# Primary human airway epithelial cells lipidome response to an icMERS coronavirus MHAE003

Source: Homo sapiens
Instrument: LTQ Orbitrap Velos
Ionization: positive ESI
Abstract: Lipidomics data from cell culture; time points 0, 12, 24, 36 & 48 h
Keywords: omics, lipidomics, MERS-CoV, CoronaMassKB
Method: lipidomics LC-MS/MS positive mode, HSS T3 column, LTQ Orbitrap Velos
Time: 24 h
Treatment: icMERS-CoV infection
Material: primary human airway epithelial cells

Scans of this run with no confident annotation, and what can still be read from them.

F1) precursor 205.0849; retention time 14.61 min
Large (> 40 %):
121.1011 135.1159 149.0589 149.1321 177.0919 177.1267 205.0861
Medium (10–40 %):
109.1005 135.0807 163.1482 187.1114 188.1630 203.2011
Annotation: The ion is C12H13O3+. This scan alone may not settle the call.

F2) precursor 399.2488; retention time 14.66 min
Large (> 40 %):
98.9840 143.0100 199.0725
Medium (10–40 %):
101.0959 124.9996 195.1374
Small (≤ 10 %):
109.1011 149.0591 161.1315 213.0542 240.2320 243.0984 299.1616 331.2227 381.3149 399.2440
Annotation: Peaks explained: 199.0725 C6H16O5P+, 195.1374 C12H19O2+, 143.0100 C2H8O5P+, 124.9996 C2H6O4P+, 101.0959 C6H13O+, 98.9840 H4O4P+. Likely Tri(butoxyethyl)phosphate, CCCCOCCOP(=O)(OCCOCCCC)OCCOCCCC (C18H39O7P, [M+H]+).
Structure candidates for C18H39O7P [M+H]+, most likely first: 0.86 Tri(butoxyethyl)phosphate, CCCCOCCOP(=O)(OCCOCCCC)OCCOCCCC | 0.14 none of these

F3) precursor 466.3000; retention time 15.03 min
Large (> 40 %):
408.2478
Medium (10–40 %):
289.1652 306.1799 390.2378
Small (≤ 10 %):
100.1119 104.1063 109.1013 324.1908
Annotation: By mass alone: 100.1119 C6H14N+. Formula: undetermined. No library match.

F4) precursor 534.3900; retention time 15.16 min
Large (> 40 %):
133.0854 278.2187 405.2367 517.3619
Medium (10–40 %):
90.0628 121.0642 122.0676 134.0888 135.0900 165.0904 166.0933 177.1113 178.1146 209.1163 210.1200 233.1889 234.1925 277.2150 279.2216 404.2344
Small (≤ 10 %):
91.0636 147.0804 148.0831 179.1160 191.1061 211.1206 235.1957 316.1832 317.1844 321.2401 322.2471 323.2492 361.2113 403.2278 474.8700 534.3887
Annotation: Candidate ion formulas, none certain: C30H52N3O5+ (score 0.10, explains 67%). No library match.

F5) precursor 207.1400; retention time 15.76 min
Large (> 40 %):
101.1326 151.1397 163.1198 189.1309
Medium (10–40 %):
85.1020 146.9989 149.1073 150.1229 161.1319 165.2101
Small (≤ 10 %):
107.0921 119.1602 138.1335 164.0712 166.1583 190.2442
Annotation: Neutral losses: H2O to 189.1309. By mass alone: 101.1326 C7H17+. Formula: undetermined. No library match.

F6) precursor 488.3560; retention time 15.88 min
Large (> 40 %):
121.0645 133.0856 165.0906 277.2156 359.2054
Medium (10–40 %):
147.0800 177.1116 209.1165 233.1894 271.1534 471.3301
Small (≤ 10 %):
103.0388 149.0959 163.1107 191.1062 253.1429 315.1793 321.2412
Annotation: Neutral losses: NH3 to 471.3301. Likely CC(C)(C)CC(C)(C)c1ccc(OCCOCCOCCOCCOCCOCCO)cc1 (C26H46O7, [M+NH4]+). Class: Benzene and substituted derivatives.
Structure candidates for C26H46O7 [M+NH4]+, most likely first: 0.73 CC(C)(C)CC(C)(C)c1ccc(OCCOCCOCCOCCOCCOCCO)cc1 | 0.27 none of these

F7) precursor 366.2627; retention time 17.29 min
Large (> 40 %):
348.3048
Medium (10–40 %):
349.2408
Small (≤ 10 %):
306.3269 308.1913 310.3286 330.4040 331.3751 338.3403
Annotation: Tentative composition C21H36NO4+. This scan alone may not settle the call. Some main peaks are unassigned, so the spectrum may be mixed.

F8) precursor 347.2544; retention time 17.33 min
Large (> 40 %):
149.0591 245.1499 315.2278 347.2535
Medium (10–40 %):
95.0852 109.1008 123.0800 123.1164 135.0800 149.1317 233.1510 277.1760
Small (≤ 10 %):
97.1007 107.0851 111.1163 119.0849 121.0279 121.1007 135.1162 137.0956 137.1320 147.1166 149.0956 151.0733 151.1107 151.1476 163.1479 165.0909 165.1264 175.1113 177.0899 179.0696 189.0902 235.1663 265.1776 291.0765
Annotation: Neutral losses: CH4O to 315.2278. By mass alone: 149.1317 C11H17+, 123.1164 C9H15+, 121.1007 C9H13+, 109.1008 C8H13+, 95.0852 C7H11+. Candidate ion formulas, none certain: C20H36NaO3+ (score 0.16, explains 100%). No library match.

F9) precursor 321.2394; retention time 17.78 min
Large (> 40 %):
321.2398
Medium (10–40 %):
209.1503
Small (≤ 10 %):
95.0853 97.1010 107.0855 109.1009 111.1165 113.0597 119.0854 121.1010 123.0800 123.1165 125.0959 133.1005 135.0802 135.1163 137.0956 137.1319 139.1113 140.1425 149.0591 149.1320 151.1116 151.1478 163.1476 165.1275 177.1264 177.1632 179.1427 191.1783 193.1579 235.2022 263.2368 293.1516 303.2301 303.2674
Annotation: Main product ions: 137.0956 C9H13O+, 123.1165 C9H15+, 109.1009 C8H13+, 95.0853 C7H11+. Tentative composition C20H33O3+.

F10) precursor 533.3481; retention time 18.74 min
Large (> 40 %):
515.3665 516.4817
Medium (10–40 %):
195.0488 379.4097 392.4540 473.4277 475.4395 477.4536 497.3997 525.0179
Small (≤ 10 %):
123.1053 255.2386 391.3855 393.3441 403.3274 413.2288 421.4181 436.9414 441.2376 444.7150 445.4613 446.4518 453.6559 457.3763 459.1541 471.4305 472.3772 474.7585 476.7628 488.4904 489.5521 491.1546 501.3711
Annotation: Tentative composition C30H50N2O4P+. Another ion of the same compound would help confirm this. Some main peaks are unassigned, so the spectrum may be mixed.

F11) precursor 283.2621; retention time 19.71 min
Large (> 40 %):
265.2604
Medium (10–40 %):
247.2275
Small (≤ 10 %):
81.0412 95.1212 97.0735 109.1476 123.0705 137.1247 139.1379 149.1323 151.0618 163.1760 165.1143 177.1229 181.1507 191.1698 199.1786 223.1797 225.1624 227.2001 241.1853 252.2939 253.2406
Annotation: Tentative composition C18H35O2+. Some main peaks are unassigned, so the spectrum may be mixed.

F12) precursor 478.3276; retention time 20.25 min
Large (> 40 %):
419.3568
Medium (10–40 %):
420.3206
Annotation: The ion is C24H49NO6P+. This scan alone may not settle the call.

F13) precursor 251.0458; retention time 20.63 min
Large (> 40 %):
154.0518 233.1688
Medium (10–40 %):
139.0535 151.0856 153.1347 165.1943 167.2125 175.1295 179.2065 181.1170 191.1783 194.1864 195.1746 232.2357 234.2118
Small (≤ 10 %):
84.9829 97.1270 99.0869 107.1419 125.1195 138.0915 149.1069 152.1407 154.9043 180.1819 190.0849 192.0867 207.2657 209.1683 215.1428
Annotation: Formula: undetermined. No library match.

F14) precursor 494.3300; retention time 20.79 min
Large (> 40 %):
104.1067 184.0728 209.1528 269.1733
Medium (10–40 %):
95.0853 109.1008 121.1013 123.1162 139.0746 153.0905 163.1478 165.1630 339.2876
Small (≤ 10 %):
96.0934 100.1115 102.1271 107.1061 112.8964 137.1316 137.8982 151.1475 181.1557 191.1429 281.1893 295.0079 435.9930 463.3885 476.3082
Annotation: By mass alone: 165.1630 C12H21+, 123.1162 C9H15+, 109.1008 C8H13+, 104.1067 C5H14NO+, 95.0853 C7H11+. Candidate ion formulas, none certain: C28H48NO4S+ (score 0.13, explains 88%). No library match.

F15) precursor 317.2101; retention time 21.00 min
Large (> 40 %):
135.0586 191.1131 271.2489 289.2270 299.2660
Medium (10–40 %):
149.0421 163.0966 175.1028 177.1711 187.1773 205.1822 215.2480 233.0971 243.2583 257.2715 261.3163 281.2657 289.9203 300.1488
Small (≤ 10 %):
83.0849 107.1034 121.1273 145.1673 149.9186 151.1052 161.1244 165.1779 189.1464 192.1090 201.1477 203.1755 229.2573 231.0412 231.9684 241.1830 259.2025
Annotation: The ion is C20H29O3+. This scan alone may not settle the call. Some main peaks are unassigned, so the spectrum may be mixed.
